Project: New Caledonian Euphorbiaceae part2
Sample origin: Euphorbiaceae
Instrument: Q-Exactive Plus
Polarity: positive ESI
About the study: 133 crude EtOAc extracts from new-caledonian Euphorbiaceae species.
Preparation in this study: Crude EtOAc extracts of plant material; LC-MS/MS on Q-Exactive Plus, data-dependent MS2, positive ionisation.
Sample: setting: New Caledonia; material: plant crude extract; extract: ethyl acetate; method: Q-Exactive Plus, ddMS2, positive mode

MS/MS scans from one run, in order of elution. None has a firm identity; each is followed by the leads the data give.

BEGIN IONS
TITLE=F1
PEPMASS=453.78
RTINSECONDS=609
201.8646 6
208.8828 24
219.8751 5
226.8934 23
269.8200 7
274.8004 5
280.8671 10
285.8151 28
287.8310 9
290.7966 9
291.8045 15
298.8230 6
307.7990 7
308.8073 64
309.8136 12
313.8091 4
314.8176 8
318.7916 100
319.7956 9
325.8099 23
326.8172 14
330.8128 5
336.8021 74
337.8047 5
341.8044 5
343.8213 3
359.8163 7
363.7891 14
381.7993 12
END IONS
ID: Likely inorganic or metal-containing ion. Confidence 0.80.

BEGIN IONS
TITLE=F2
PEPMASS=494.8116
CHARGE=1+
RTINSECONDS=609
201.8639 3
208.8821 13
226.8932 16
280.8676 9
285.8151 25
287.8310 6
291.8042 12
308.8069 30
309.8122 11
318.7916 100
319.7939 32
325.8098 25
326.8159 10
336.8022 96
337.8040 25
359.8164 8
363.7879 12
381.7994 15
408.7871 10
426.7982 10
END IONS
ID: Likely inorganic or metal-containing ion. Confidence 0.80.

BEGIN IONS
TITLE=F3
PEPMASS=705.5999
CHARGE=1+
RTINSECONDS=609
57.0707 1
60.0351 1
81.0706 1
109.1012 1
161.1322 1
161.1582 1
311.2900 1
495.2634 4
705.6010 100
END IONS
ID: Small ions: 109.1012 C8H13+, 81.0706 C6H9+, 57.0707 C4H9+.

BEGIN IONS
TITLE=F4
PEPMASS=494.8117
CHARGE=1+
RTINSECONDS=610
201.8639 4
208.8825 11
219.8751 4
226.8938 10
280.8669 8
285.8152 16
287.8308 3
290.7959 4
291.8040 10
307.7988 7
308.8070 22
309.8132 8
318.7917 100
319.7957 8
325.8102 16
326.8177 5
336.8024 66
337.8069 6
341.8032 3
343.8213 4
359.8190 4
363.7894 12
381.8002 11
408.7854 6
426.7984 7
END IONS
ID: Likely inorganic or metal-containing ion. Confidence 0.80.

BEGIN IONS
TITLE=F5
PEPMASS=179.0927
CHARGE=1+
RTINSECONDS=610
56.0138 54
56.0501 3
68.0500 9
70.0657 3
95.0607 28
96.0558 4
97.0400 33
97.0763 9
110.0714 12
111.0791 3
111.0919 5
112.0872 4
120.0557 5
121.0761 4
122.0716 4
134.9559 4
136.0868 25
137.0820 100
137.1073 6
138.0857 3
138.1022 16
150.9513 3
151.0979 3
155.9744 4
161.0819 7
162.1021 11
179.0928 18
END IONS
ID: Small ions: 136.0868 C7H10N3+, 110.0714 C5H8N3+, 97.0400 C4H5N2O+, 95.0607 C5H7N2+, 56.0138 C2H2NO+.

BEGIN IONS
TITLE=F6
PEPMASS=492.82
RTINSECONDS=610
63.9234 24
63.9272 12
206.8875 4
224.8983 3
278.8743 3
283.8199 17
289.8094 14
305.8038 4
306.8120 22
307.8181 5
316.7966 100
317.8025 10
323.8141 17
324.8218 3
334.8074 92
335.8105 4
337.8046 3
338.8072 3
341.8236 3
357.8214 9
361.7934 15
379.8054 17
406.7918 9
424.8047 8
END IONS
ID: Likely inorganic or metal-containing ion. Confidence 0.80.

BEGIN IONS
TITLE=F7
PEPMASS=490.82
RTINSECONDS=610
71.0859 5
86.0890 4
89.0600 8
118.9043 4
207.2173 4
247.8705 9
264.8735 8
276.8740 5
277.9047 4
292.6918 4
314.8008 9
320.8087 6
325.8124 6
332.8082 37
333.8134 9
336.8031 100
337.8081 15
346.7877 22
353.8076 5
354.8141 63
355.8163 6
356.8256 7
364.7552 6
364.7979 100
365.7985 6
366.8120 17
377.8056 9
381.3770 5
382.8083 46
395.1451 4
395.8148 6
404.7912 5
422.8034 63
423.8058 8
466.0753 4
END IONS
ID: Likely inorganic or metal-containing ion. Confidence 0.80.

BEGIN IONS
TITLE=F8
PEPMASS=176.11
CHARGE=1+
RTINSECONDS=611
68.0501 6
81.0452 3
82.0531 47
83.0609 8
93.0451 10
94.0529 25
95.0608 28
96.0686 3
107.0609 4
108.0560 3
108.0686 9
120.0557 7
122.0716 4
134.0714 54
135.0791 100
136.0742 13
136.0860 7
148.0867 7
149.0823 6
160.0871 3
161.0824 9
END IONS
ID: No annotation.

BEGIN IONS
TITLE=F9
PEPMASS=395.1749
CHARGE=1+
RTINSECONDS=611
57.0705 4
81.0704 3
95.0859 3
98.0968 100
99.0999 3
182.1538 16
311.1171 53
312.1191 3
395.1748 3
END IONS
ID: Small ions: 98.0968 C6H12N+.

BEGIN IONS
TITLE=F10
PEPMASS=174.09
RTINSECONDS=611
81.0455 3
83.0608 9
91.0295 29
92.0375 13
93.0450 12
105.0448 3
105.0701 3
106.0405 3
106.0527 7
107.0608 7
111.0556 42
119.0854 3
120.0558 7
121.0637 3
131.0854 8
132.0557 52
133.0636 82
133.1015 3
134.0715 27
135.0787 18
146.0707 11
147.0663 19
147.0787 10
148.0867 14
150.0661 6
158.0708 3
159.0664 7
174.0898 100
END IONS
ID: Small ions: 134.0715 C7H8N3+, 132.0557 C7H6N3+, 131.0854 C10H11+, 120.0558 C6H6N3+, 107.0608 C6H7N2+.

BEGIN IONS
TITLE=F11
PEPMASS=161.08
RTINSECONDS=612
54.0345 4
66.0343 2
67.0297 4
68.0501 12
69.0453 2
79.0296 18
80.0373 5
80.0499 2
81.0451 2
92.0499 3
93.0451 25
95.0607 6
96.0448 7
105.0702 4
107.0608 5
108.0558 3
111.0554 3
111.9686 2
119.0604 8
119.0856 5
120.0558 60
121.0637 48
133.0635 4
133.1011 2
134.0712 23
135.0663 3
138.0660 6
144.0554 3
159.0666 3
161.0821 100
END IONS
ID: Small ions: 96.0448 C5H6NO+, 95.0607 C5H7N2+, 93.0451 C5H5N2+, 79.0296 C4H3N2+, 68.0501 C4H6N+.

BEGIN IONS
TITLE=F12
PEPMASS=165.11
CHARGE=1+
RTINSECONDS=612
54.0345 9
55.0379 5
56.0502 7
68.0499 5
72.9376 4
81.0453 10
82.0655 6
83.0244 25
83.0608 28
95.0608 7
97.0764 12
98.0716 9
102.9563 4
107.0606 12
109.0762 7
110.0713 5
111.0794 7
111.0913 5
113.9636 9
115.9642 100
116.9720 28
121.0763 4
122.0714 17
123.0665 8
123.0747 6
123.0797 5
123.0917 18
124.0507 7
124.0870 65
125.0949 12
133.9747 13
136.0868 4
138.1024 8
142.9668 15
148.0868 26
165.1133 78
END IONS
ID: Small ions: 97.0764 C5H9N2+, 83.0608 C4H7N2+, 82.0655 C5H8N+, 56.0502 C3H6N+, 54.0345 C3H4N+.

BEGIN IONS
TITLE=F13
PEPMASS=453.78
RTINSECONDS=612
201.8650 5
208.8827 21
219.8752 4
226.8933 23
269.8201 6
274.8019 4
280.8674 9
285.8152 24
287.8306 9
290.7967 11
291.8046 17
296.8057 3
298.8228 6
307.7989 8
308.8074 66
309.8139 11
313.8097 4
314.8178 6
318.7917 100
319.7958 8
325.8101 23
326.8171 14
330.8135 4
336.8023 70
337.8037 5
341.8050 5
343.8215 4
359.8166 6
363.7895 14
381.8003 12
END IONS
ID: Likely inorganic or metal-containing ion. Confidence 0.80.

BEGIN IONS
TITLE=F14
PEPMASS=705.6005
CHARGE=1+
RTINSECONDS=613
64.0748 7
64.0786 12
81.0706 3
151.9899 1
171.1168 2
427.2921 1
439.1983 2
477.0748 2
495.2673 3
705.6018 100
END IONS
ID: Small ions: 171.1168 C13H15+, 81.0706 C6H9+.

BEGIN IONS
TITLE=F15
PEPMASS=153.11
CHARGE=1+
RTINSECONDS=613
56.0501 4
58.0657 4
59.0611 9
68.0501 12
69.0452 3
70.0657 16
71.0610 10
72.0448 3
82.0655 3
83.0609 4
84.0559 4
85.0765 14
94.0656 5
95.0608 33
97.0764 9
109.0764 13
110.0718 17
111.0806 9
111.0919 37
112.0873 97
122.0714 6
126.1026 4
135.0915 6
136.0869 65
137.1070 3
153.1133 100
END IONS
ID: Small ions: 85.0765 C4H9N2+, 71.0610 C3H7N2+, 70.0657 C4H8N+, 59.0611 C2H7N2+. Commonly read as 70.0657 (proline immonium), though other structures fit.

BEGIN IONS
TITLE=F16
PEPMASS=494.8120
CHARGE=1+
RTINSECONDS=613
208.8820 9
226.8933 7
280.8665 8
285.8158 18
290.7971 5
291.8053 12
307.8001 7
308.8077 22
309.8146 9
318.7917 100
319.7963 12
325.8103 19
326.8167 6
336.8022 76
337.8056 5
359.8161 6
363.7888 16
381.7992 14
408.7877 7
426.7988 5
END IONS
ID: Likely inorganic or metal-containing ion. Confidence 0.80.
